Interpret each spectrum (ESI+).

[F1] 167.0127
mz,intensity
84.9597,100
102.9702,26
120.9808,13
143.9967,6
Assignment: Reads as inorganic or metal-containing ion. RT = 2.8 min

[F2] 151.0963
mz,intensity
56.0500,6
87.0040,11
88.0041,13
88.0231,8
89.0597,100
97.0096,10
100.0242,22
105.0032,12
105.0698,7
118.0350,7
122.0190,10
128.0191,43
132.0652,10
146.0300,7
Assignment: Composition C6H15O4+; not identified further. This scan alone may not settle the call. Some main peaks are unassigned, so the spectrum may be mixed. RT = 2.9 min

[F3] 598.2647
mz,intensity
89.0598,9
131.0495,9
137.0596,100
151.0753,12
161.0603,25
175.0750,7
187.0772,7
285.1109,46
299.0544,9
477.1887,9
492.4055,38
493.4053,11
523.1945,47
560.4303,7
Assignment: By mass alone: 89.0598 C4H9O2+. Candidate ion formulas, none certain: C32H40NO10+ (score 0.40, explains 70%). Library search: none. RT = 2.9 min

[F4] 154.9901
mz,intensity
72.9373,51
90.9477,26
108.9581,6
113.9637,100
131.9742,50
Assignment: Reads as inorganic or metal-containing ion. RT = 2.9 min

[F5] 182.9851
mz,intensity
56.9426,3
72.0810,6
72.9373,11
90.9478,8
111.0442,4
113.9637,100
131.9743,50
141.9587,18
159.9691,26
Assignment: Reads as inorganic or metal-containing ion. RT = 3.0 min

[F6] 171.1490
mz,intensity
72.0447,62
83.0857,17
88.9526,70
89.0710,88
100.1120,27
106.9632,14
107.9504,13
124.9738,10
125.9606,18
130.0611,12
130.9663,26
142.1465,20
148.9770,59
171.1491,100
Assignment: Likely formula C9H18N2O ([M+H]+, ion C9H19N2O+). RT = 3.0 min

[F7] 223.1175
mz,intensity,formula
73.0286,100,C3H5O2+
87.0441,7,C4H7O2+
89.0597,49,C4H9O2+
113.9636,15,
131.9743,5,
133.0860,13,C6H13O3+
141.9585,12,
155.9749,19,
156.9825,9,
159.9693,15,
176.9809,5,
177.9564,12,
195.1226,9,C8H19O5+
200.9724,14,
Assignment: [M+H]+ of C9H18O6; best candidate, uncertain: 2-[2-[2-(2-hydroxyethoxy)ethoxy]ethoxy]ethyl formate, O=COCCOCCOCCOCCO. Likely class: Carboxylic acids and derivatives. RT = 3.0 min.
Ranked candidates for C9H18O6 [M+H]+: 2-[2-[2-(2-hydroxyethoxy)ethoxy]ethoxy]ethyl formate, O=COCCOCCOCCOCCO 0.51; other 0.49

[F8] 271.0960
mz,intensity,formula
91.0541,10,C7H7+
119.0492,14,C8H7O+
137.0596,8,C8H9O2+
153.0697,17,C12H9+
155.0855,12,C12H11+
165.0698,49,C13H9+
183.0804,55,C13H11O+
193.0636,20,C14H9O+
211.0753,62,C14H11O2+
212.0806,10,
221.0601,20,C15H9O2+
239.0697,15,C15H11O3+
243.1004,8,C15H15O3+
271.0956,100,C16H15O4+ (precursor)
Assignment: Tentatively COc1cc(C=Cc2ccc(O)c(C=O)c2)ccc1O or a related isomer (C16H14O4, [M+H]+). Likely class: Stilbenes. RT = 3.1 min.
Ranked candidates for C16H14O4 [M+H]+: COc1cc(C=Cc2ccc(O)c(C=O)c2)ccc1O 0.12; COc1cc(C=Cc2ccc(O)cc2)cc(C=O)c1O (in silico) 0.05; other 0.83

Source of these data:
Source given for the study: environmental samples
MS platform: Q Exactive
Preparation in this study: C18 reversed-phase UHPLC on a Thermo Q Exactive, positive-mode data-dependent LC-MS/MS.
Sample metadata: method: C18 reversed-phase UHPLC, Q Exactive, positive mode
Dataset: EMP 500 Metabolomics
Repository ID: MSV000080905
